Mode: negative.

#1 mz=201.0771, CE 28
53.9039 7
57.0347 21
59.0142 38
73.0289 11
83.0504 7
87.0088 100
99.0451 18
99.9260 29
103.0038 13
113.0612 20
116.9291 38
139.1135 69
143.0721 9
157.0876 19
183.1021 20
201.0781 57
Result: Best ion formula, uncertain: C9H13O5-. A better scan would help confirm this. The spectrum may be mixed. Retention 3.9 min.
Annotated peaks: m/z 57.0347 C3H5O- | m/z 59.0142 C2H3O2- | m/z 73.0289 C3H5O2- | m/z 83.0504 C5H7O- | m/z 87.0088 C3H3O3- | m/z 99.0451 C5H7O2- | m/z 103.0038 C3H3O4- (loss of C6H10O) | m/z 113.0612 C6H9O2- (loss of C3H4O3) | m/z 143.0721 C7H11O3- (loss of C2H2O2) | m/z 157.0876 C8H13O3- (loss of CO2) | m/z 201.0781 precursor

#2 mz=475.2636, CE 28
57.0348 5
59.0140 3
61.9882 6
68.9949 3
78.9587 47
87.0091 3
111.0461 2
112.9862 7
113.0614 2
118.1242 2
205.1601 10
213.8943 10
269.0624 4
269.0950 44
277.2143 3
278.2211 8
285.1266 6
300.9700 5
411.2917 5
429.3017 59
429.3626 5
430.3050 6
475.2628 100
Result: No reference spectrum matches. No confident formula. Fragments with one fitting formula: 87.0091 C3H3O3-, 57.0348 C3H5O-. The spectrum may be mixed. Retention 3.7 min.

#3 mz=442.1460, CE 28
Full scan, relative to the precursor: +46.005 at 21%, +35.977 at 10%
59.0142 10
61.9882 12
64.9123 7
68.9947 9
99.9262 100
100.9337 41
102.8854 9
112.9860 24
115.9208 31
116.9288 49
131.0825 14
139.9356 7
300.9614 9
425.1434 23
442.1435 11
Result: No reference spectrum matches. No confident formula. Fragments with one fitting formula: 131.0825 C5H11N2O2-, 59.0142 C2H3O2-. Retention 3.7 min.

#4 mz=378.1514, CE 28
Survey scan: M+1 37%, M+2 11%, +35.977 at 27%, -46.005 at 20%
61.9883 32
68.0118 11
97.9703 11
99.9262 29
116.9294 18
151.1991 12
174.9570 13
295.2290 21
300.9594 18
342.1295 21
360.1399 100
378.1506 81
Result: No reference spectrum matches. No confident formula. Mass differences fit H2O to 360.1399, 2 H2O to 342.1295. Retention 3.8 min.

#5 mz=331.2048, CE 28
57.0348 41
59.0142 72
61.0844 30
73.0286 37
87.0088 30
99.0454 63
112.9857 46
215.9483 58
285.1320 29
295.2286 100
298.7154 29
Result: Best ion formula, uncertain: C18H32ClO3-. The spectrum may be mixed. Retention 3.8 min.
Annotated peaks: m/z 57.0348 C3H5O- | m/z 59.0142 C2H3O2- | m/z 73.0286 C3H5O2- | m/z 87.0088 C3H3O3- | m/z 99.0454 C5H7O2- | m/z 295.2286 C18H31O3- (loss of HCl)

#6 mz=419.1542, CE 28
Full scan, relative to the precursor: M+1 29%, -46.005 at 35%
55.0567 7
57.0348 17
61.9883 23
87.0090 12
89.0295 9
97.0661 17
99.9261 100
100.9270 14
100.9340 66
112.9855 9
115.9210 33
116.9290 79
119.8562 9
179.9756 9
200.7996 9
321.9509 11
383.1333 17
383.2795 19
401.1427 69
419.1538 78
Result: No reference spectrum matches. No confident formula. Mass differences fit H2O to 401.1427, 2 H2O to 383.1333. Fragments with one fitting formula: 97.0661 C6H9O-, 87.0090 C3H3O3-, 57.0348 C3H5O-. Retention 3.9 min.

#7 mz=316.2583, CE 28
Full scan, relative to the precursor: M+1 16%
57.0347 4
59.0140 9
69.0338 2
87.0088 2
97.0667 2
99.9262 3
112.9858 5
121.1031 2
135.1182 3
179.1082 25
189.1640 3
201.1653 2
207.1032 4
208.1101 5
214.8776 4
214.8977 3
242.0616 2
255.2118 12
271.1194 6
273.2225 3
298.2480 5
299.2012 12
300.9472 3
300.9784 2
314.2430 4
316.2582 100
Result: Best ion formula, uncertain: C18H35O4-. The selected precursor is its M+1 isotope peak. Retention 3.5 min.

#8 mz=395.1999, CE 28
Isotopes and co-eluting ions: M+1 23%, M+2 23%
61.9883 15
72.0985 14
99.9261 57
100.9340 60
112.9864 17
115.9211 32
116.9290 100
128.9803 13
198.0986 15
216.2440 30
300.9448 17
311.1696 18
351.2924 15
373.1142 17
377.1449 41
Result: The ion is C22H32ClO4-. This ion alone may not settle the call. Some main peaks are unassigned, so the spectrum may be mixed. Retention 3.7 min.

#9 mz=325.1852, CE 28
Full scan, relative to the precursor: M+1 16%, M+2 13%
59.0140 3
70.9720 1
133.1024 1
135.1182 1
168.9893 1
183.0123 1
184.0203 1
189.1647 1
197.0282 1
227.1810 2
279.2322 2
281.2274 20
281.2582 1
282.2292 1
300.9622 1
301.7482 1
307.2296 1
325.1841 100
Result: Best ion formula, uncertain: C18H29O3S-. This spectrum alone may not be enough to confirm it. Retention 3.7 min.

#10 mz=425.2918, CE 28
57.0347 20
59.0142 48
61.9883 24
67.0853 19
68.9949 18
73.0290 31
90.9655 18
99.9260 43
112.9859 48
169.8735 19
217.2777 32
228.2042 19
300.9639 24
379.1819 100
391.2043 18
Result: Best ion formula, uncertain: C24H41O6-. This ion alone may not settle the call. The spectrum may be mixed. Retention 3.9 min.

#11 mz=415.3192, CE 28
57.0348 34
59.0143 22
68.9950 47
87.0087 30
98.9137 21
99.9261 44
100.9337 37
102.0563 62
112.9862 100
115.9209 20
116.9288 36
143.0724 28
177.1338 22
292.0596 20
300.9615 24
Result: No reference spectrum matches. No confident formula. Fragments with one fitting formula: 102.0563 C4H8NO2-, 87.0087 C3H3O3-, 59.0143 C2H3O2-, 57.0348 C3H5O-. The spectrum may be mixed. Retention 3.6 min.

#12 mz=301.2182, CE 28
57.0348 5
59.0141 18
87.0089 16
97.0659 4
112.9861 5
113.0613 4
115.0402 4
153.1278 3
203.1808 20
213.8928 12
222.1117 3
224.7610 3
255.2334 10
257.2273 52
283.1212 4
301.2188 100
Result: Likely the lipid FA 20:5 (C20H30O2, [M-H]-). The spectrum may be mixed. Retention 3.9 min.
Annotated peaks: m/z 57.0348 C3H5O- | m/z 59.0141 C2H3O2- | m/z 97.0659 C6H9O- | m/z 113.0613 C6H9O2- | m/z 153.1278 C10H17O- | m/z 203.1808 C15H23- (loss of C5H6O2) | m/z 257.2273 C19H29- (loss of CO2) | m/z 301.2188 precursor

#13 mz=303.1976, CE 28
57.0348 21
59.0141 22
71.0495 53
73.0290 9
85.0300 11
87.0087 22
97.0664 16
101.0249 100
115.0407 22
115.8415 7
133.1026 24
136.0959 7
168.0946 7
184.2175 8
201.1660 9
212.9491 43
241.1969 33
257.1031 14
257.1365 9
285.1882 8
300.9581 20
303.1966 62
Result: A weak lead: FA 19:5;O, C19H28O3, [M-H]-. The spectrum may be mixed. Retention 3.6 min.
Annotated peaks: m/z 57.0348 C3H5O- | m/z 59.0141 C2H3O2- | m/z 71.0495 C4H7O- | m/z 73.0290 C3H5O2- | m/z 85.0300 C4H5O2- | m/z 87.0087 C3H3O3- | m/z 97.0664 C6H9O- | m/z 101.0249 C4H5O3- | m/z 115.0407 C5H7O3- | m/z 133.1026 C10H13- | m/z 201.1660 C15H21- | m/z 241.1969 C18H25- (loss of CH2O3) | m/z 303.1966 precursor

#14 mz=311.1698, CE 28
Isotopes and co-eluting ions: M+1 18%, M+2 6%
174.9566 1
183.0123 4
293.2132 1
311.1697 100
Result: Best ion formula, uncertain: C17H27O3S-. Retention 3.5 min.
Annotated peaks: m/z 183.0123 C8H7O3S- | m/z 311.1697 precursor
Ranked candidates for C17H28O3S [M-H]-: 4-undecan-3-ylbenzenesulfonic acid, CCCCCCCCC(CC)c1ccc(S(=O)(=O)O)cc1 14% | C11-LAS, CCCCCCC(CCCC)c1ccc(S(=O)(=O)O)cc1 3% | none of these 83%

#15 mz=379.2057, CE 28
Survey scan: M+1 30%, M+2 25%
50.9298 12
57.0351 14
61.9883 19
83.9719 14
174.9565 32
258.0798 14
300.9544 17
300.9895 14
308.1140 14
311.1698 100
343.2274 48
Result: Best ion formula, uncertain: C22H32ClO3-. A better scan would help confirm this. Some main peaks are unassigned, so the spectrum may be mixed. Retention 3.7 min.

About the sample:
Sample origin: Mus musculus
MS platform: Thermo Q Exactive HF hybrid Orbitrap
Preparation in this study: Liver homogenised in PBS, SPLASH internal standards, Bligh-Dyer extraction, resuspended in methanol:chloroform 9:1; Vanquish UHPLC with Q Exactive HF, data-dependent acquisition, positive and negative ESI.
This injection: material: liver; medium: standard chow diet
Dataset: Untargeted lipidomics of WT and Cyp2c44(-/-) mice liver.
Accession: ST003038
